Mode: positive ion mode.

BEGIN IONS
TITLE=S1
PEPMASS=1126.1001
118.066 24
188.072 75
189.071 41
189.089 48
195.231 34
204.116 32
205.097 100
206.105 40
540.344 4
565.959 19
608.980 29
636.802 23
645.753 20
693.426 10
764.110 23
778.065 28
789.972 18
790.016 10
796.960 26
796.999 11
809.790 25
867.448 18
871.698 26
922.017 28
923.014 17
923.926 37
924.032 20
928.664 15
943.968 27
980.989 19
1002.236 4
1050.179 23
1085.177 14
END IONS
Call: Precursor loses C8H13NO5 to 923.014. Low-mass fragments fit 118.066 C8H8N+. Observed at 87 s.

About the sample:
Source: Homo sapiens
MS platform: maXis
Run details: method: C18 positive ESI, maXis Q-TOF; time: week 6.5; clinical group: healthy; material: skin swab, Arm; treatment: common beauty products applied
Data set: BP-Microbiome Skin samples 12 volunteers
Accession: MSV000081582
